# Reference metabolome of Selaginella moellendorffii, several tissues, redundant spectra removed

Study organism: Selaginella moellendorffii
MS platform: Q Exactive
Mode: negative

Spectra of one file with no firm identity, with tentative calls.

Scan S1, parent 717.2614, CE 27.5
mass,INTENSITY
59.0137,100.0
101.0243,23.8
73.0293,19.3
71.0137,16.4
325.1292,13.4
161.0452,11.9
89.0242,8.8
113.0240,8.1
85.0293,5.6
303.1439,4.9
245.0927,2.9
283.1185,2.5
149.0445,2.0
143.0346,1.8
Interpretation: Ion formula probably C32H45O18-. Confidence 0.88.
Fragment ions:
  m/z 59.0137 C2H3O2-
  m/z 71.0137 C3H3O2-
  m/z 73.0293 C3H5O2-
  m/z 85.0293 C4H5O2-
  m/z 89.0242 C3H5O3-
  m/z 101.0243 C4H5O3-
  m/z 113.0240 C5H5O3-
  m/z 161.0452 C6H9O5-
  m/z 325.1292 C16H21O7-

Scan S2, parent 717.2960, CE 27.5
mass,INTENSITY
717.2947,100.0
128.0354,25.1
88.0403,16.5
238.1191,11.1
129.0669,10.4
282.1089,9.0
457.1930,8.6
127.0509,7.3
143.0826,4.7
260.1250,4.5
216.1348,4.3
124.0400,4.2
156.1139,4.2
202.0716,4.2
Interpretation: Likely formula C29H46N6O15 ([M-H]-, ion C29H45N6O15-). Confidence 0.89.
Fragment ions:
  m/z 88.0403 C3H6NO2-
  m/z 124.0400 C6H6NO2-
  m/z 127.0509 C5H7N2O2-
  m/z 128.0354 C5H6NO3-
  m/z 129.0669 C5H9N2O2-
  m/z 143.0826 C6H11N2O2-
  m/z 156.1139 C7H14N3O-
  m/z 202.0716 C8H12NO5-
  m/z 238.1191 C9H14N6O2-•
  m/z 260.1250 C10H18N3O5-
  m/z 282.1089 C10H14N6O4-•
  m/z 457.1930 C18H33O13-
  m/z 717.2947 precursor

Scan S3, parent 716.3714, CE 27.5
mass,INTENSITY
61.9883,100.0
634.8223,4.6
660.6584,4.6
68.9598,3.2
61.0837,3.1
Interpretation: Formula candidates: C31H58NO17- 0.21. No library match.

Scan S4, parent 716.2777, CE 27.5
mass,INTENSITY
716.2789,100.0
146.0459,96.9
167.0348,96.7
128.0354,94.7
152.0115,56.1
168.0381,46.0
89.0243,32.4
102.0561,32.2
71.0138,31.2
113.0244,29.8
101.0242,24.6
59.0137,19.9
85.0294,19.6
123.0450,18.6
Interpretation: By mass alone: 128.0354 C5H6NO3-, 123.0450 C7H7O2-, 113.0244 C5H5O3-, 102.0561 C4H8NO2-, 101.0242 C4H5O3-, 89.0243 C3H5O3-, 85.0294 C4H5O2-, 71.0138 C3H3O2-, 59.0137 C2H3O2-. Commonly read as 113.0244 (hexuronic acid or hexose fragment), 89.0243 (lactate), though other structures fit. No formula scored well. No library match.

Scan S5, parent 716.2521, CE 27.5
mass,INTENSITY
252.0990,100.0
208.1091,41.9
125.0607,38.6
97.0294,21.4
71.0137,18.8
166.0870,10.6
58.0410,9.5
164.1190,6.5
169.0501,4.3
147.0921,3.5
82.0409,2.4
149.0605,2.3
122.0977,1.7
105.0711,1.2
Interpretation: By mass alone: 125.0607 C7H9O2-, 97.0294 C5H5O2-, 71.0137 C3H3O2-. No formula scored well. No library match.

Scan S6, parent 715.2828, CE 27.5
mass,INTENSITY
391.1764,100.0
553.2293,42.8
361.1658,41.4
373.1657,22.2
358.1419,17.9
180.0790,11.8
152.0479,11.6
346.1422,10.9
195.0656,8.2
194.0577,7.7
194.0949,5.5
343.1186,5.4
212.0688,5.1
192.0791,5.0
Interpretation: Ion formula probably C33H47O17-. Confidence 0.90.
Fragment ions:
  m/z 152.0479 C8H8O3-•
  m/z 180.0790 C10H12O3-•
  m/z 343.1186 C19H19O6-
  m/z 346.1422 C19H22O6-•
  m/z 358.1419 C20H22O6-•
  m/z 361.1658 C20H25O6-
  m/z 373.1657 C21H25O6-
  m/z 391.1764 C21H27O7-
  m/z 553.2293 C27H37O12-

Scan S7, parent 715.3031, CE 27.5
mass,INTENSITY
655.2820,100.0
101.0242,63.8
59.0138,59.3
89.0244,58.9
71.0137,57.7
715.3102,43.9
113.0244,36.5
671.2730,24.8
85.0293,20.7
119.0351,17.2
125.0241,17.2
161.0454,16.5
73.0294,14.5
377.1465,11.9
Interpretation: Ion formula probably C30H51O19-. Confidence 0.81.
Fragment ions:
  m/z 59.0138 C2H3O2-
  m/z 71.0137 C3H3O2-
  m/z 73.0294 C3H5O2-
  m/z 85.0293 C4H5O2-
  m/z 89.0244 C3H5O3-
  m/z 101.0242 C4H5O3-
  m/z 113.0244 C5H5O3-
  m/z 119.0351 C4H7O4-
  m/z 125.0241 C6H5O3-
  m/z 161.0454 C6H9O5-
  m/z 377.1465 C16H25O10-
  m/z 655.2820 C28H47O17- (loss of C2H4O2)
  m/z 715.3102 precursor

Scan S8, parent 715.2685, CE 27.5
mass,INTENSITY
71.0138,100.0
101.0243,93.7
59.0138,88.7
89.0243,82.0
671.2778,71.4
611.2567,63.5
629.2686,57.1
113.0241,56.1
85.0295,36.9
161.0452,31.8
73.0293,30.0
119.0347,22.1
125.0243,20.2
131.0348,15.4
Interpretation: Precursor loses CO2 to 671.2778, C3H2O3 to 629.2686. Formula candidates: C29H47O20- 0.52; C40H44O10P- 0.29; C30H43N4O16- 0.17. Under C29H47O20-: peaks explained: 671.2778 C28H47O18-, 629.2686 C26H45O17-, 611.2567 C26H43O16-, 161.0452 C6H9O5-, 131.0348 C5H7O4-, 125.0243 C6H5O3-, 119.0347 C4H7O4-, 113.0241 C5H5O3-, 101.0243 C4H5O3-, 89.0243 C3H5O3-, 85.0295 C4H5O2-, 73.0293 C3H5O2-, 71.0138 C3H3O2-, 59.0138 C2H3O2-. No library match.

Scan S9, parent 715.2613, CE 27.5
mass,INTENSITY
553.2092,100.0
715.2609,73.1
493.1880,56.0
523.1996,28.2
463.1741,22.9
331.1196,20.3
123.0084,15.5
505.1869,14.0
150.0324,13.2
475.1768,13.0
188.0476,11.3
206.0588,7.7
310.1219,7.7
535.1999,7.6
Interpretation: Likely formula C36H44O15 ([M-H]-, ion C36H43O15-). Confidence 0.80.
Fragment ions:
  m/z 150.0324 C8H6O3-•
  m/z 188.0476 C11H8O3-•
  m/z 331.1196 C18H19O6-
  m/z 475.1768 C28H27O7-
  m/z 493.1880 C28H29O8-
  m/z 505.1869 C29H29O8-
  m/z 523.1996 C29H31O9-
  m/z 535.1999 C30H31O9-
  m/z 553.2092 C30H33O10-
  m/z 715.2609 precursor

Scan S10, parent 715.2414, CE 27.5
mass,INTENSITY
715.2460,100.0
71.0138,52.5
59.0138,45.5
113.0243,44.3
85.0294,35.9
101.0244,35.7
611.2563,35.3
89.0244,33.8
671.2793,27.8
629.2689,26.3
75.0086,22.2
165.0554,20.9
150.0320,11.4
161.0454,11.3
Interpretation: By mass alone: 113.0243 C5H5O3-, 101.0244 C4H5O3-, 89.0244 C3H5O3-, 85.0294 C4H5O2-, 75.0086 C2H3O3-, 71.0138 C3H3O2-, 59.0138 C2H3O2-. Commonly read as 113.0243 (hexuronic acid or hexose fragment), 89.0244 (lactate), though other structures fit. No formula scored well. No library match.

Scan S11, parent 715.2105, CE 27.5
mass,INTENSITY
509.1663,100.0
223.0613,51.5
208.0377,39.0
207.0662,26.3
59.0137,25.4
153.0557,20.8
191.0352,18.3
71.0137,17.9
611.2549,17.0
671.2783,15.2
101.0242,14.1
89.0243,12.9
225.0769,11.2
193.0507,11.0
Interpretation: Ion formula probably C31H39O19-. Confidence 0.63.
Fragment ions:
  m/z 59.0137 C2H3O2-
  m/z 71.0137 C3H3O2-
  m/z 89.0243 C3H5O3-
  m/z 101.0242 C4H5O3-
  m/z 153.0557 C8H9O3-
  m/z 191.0352 C10H7O4-
  m/z 193.0507 C10H9O4-
  m/z 207.0662 C11H11O4-
  m/z 208.0377 C10H8O5-•
  m/z 223.0613 C11H11O5-
  m/z 225.0769 C11H13O5-
  m/z 509.1663 C24H29O12-

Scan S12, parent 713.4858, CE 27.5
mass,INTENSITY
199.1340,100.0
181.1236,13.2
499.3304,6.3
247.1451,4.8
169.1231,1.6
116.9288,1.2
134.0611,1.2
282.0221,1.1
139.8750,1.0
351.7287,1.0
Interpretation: Ion formula probably C39H69O11-. Confidence 0.72.
Chance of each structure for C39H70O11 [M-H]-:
  Inostamycin, CCCC(O)C1(CC)CC(C)C(O)(C2(C)CC(C)C(C(CC)C(=O)C(C)C(O)C(C)C3(C)OC(O)(C(CC)C(=O)O)C(C)C(O)C3CC)O2)O1 0.20
  something else 0.80
Fragment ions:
  m/z 181.1236 C11H17O2-
  m/z 199.1340 C11H19O3-
  m/z 499.3304 C27H47O8-

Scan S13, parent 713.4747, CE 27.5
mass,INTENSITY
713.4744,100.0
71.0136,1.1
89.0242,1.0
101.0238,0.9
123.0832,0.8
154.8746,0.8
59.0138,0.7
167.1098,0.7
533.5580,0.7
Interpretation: Ion formula probably C41H65N2O8-. Confidence 0.52.
Fragment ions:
  m/z 59.0138 C2H3O2-
  m/z 71.0136 C3H3O2-
  m/z 89.0242 C3H5O3-
  m/z 101.0238 C4H5O3-
  m/z 713.4744 precursor

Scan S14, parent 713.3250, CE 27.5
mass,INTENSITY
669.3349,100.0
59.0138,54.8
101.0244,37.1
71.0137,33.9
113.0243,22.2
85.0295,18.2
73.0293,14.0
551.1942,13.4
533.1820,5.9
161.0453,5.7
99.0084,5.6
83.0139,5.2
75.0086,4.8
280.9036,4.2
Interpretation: Precursor loses CO2 to 669.3349. By mass alone: 113.0243 C5H5O3-, 101.0244 C4H5O3-, 99.0084 C4H3O3-, 85.0295 C4H5O2-, 83.0139 C4H3O2-, 73.0293 C3H5O2-, 71.0137 C3H3O2-, 59.0138 C2H3O2-. Commonly read as 113.0243 (hexuronic acid or hexose fragment), though other structures fit. No formula scored well. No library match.

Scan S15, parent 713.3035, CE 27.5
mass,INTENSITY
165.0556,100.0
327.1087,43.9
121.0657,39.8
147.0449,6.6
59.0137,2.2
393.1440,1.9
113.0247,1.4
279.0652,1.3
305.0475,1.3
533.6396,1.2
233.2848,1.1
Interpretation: Ion formula probably C34H49O16-. Confidence 0.51.
Fragment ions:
  m/z 121.0657 C8H9O-
  m/z 147.0449 C9H7O2-
  m/z 165.0556 C9H9O3-
  m/z 327.1087 C15H19O8-

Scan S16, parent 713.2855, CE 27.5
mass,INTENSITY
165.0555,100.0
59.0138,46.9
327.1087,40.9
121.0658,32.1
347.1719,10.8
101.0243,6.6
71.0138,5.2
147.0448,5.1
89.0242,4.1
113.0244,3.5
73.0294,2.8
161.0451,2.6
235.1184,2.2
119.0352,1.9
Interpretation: By mass alone: 121.0658 C8H9O-, 101.0243 C4H5O3-, 71.0138 C3H3O2-, 59.0138 C2H3O2-. No formula scored well. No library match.

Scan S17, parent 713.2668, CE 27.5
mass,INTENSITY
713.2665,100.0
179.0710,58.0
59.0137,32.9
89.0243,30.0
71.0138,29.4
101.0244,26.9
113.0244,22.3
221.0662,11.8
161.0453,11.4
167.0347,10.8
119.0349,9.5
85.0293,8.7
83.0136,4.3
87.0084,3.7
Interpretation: Ion formula probably C33H45O17-. Confidence 0.86.
Chance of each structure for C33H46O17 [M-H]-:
  CC(C)(c1ccc(O)cc1)c1ccc(OC2OC(COC3OC(CO)C(O)C(O)C3O)C(OC3OC(CO)C(O)C(O)C3O)C(O)C2O)cc1 0.17
  something else 0.83
Fragment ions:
  m/z 59.0137 C2H3O2-
  m/z 71.0138 C3H3O2-
  m/z 83.0136 C4H3O2-
  m/z 85.0293 C4H5O2-
  m/z 87.0084 C3H3O3-
  m/z 89.0243 C3H5O3-
  m/z 101.0244 C4H5O3-
  m/z 113.0244 C5H5O3-
  m/z 119.0349 C4H7O4-
  m/z 161.0453 C6H9O5-
  m/z 167.0347 C8H7O4-
  m/z 179.0710 C10H11O3-
  m/z 221.0662 C8H13O7-
  m/z 713.2665 precursor

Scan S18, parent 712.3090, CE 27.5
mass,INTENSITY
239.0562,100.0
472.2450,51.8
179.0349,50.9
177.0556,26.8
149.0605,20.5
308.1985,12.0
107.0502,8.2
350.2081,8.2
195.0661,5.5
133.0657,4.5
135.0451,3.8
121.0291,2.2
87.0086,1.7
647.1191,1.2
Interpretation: By mass alone: 107.0502 C7H7O-. Formula candidates: C36H46N3O12- 0.22. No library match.

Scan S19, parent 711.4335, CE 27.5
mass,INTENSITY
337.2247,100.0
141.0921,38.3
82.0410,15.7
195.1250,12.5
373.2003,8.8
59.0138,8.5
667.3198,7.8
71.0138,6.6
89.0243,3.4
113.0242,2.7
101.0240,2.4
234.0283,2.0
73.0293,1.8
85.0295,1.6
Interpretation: Ion formula probably C38H63O12-. Confidence 0.81.
Fragment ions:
  m/z 59.0138 C2H3O2-
  m/z 71.0138 C3H3O2-
  m/z 141.0921 C8H13O2-
  m/z 195.1250 C8H19O5-
  m/z 337.2247 C16H33O7-

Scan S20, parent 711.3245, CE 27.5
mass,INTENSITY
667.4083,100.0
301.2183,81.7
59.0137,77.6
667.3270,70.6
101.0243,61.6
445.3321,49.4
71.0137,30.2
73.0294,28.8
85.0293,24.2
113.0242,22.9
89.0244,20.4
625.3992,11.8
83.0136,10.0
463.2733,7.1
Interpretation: Ion formula probably C35H51O15-. Confidence 0.81.
Chance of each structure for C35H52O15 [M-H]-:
  CC1OC(OC2CCC3(C(=O)O)C4CCC5(C)C(C6=CC(=O)OC6)CCC5(O)C4CCC3(O)C2)CC(O)C1OC1OC(CO)C(O)C(O)C1O 0.07
  Convalloside, CC1OC(OC2CCC3(C=O)C4CCC5(C)C(C6=CC(=O)OC6)CCC5(O)C4CCC3(O)C2)C(O)C(O)C1OC1OC(CO)C(O)C(O)C1O 0.06
  something else 0.87
Fragment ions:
  m/z 59.0137 C2H3O2-
  m/z 71.0137 C3H3O2-
  m/z 73.0294 C3H5O2-
  m/z 83.0136 C4H3O2-
  m/z 85.0293 C4H5O2-
  m/z 89.0244 C3H5O3-
  m/z 101.0243 C4H5O3-
  m/z 113.0242 C5H5O3-
  m/z 301.2183 C20H29O2-
  m/z 445.3321 C28H45O4-

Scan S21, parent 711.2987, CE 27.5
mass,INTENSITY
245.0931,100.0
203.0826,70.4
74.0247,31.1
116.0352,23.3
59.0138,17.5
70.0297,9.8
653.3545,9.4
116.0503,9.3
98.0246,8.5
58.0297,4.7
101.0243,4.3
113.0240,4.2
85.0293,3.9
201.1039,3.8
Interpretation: By mass alone: 116.0503 C8H6N-, 116.0352 C4H6NO3-, 98.0246 C4H4NO2-, 74.0247 C2H4NO2-, 70.0297 C3H4NO-, 59.0138 C2H3O2-. Commonly read as 74.0247 (glycinate), though other structures fit. Formula candidates: C33H47N2O15- 0.24. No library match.

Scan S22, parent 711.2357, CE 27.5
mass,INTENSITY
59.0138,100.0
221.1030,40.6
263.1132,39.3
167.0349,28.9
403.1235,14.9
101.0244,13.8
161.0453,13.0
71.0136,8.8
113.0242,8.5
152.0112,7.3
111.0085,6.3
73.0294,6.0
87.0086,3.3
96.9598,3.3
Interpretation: Ion formula probably C29H43O20-. Confidence 0.80.
Fragment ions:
  m/z 59.0138 C2H3O2-
  m/z 71.0136 C3H3O2-
  m/z 73.0294 C3H5O2-
  m/z 101.0244 C4H5O3-
  m/z 111.0085 C5H3O3-
  m/z 113.0242 C5H5O3-
  m/z 161.0453 C6H9O5-
  m/z 167.0349 C8H7O4-
  m/z 221.1030 C9H17O6-
  m/z 263.1132 C11H19O7-

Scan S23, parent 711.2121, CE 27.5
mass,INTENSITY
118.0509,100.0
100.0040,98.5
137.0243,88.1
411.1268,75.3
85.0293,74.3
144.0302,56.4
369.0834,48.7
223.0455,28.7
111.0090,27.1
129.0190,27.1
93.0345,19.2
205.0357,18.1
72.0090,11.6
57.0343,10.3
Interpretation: By mass alone: 137.0243 C7H5O3-, 118.0509 C4H8NO3-, 111.0090 C5H3O3-, 100.0040 C3H2NO3-, 93.0345 C6H5O-, 85.0293 C4H5O2-, 72.0090 C2H2NO2-, 57.0343 C3H5O-. Commonly read as 137.0243 (hydroxybenzoate), 93.0345 (phenolate), though other structures fit. No formula scored well. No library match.

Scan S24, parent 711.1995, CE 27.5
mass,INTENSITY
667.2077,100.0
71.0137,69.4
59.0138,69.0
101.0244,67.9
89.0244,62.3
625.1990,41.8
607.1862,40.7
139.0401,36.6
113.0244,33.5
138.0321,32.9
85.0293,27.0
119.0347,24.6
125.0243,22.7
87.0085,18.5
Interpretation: Likely formula C28H40O21 ([M-H]-, ion C28H39O21-). Confidence 0.96.
Fragment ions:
  m/z 59.0138 C2H3O2-
  m/z 71.0137 C3H3O2-
  m/z 85.0293 C4H5O2-
  m/z 87.0085 C3H3O3-
  m/z 89.0244 C3H5O3-
  m/z 101.0244 C4H5O3-
  m/z 113.0244 C5H5O3-
  m/z 119.0347 C4H7O4-
  m/z 125.0243 C6H5O3-
  m/z 138.0321 C7H6O3-•
  m/z 139.0401 C7H7O3-
  m/z 625.1990 C25H37O18- (loss of C3H2O3)

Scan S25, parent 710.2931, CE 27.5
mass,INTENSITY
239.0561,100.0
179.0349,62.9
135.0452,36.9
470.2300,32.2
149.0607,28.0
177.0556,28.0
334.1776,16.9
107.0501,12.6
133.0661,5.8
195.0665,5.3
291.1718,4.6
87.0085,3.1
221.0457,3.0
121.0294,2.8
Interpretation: By mass alone: 107.0501 C7H7O-. Formula candidates: C36H44N3O12- 0.21. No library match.

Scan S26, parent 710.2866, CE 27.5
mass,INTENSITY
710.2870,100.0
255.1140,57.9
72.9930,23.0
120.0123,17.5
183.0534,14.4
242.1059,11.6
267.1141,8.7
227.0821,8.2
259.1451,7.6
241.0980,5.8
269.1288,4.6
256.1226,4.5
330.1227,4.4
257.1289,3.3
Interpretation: By mass alone: 72.9930 C2HO3-. No formula scored well. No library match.

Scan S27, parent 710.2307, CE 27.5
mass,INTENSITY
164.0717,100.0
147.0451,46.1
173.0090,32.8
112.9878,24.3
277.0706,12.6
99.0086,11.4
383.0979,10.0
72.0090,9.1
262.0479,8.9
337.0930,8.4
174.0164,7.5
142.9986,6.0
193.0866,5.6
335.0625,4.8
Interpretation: By mass alone: 142.9986 C5H3O5-, 99.0086 C4H3O3-, 72.0090 C2H2NO2-. No formula scored well. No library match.

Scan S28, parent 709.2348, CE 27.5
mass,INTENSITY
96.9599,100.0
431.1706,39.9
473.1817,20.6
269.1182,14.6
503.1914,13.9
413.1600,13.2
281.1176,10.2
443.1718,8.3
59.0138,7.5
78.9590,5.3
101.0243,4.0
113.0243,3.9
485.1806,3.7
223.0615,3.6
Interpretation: Ion formula probably C33H41O17-.

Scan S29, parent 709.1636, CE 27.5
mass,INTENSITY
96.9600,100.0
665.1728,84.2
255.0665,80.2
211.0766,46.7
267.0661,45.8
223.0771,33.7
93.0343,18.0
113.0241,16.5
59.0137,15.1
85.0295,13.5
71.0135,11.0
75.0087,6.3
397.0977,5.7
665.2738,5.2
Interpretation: By mass alone: 113.0241 C5H5O3-, 93.0343 C6H5O-, 85.0295 C4H5O2-, 75.0087 C2H3O3-, 71.0135 C3H3O2-, 59.0137 C2H3O2-. Commonly read as 113.0241 (hexuronic acid or hexose fragment), 93.0343 (phenolate), though other structures fit. No formula scored well. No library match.
